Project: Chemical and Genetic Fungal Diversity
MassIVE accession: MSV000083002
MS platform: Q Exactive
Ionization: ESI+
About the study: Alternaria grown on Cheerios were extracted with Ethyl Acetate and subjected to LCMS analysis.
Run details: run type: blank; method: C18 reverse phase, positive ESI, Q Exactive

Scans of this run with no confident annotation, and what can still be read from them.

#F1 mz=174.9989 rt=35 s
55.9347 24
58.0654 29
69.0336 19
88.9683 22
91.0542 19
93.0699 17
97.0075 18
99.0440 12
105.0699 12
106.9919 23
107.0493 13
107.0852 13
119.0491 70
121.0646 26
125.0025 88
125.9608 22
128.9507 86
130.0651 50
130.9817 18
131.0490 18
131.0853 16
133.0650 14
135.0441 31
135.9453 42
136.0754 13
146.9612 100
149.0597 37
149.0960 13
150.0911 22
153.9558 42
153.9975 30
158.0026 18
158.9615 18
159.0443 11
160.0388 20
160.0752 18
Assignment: No confident formula. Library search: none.

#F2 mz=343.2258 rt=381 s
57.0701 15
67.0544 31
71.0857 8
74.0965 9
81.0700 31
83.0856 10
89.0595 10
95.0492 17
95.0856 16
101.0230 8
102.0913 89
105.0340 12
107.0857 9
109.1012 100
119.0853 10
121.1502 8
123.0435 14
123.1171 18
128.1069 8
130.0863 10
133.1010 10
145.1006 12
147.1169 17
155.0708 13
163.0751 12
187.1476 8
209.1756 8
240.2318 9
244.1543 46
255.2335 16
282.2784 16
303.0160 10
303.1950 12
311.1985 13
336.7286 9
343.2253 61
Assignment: Best ion formula, uncertain: C22H31O3+. Estimated probability 0.89.
Fragment ions: 57.0701 C4H9+; 67.0544 C5H7+; 71.0857 C5H11+; 81.0700 C6H9+; 83.0856 C6H11+; 95.0492 C6H7O+; 95.0856 C7H11+; 101.0230 C4H5O3+; 105.0340 C7H5O+; 107.0857 C8H11+; 109.1012 C8H13+; 119.0853 C9H11+; 123.0435 C7H7O2+; 123.1171 C9H15+; 133.1010 C10H13+; 145.1006 C11H13+; 147.1169 C11H15+; 155.0708 C8H11O3+; 163.0751 C10H11O2+; 187.1476 C14H19+; 303.1950 C19H27O3+; 343.2253 C22H31O3+ precursor

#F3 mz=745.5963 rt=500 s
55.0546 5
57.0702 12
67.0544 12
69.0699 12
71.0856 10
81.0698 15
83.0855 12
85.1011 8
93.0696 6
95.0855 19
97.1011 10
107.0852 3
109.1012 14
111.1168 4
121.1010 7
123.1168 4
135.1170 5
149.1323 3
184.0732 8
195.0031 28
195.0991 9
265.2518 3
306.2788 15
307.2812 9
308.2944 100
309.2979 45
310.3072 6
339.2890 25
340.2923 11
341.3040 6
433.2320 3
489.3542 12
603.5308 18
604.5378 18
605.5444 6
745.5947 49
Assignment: Low-mass fragments fit 135.1170 C10H15+, 121.1010 C9H13+, 109.1012 C8H13+, 97.1011 C7H13+, 95.0855 C7H11+, 93.0696 C7H9+, 85.1011 C6H13+, 83.0855 C6H11+, 81.0698 C6H9+, 71.0856 C5H11+, 69.0699 C5H9+, 67.0544 C5H7+, 57.0702 C4H9+. No confident formula. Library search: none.
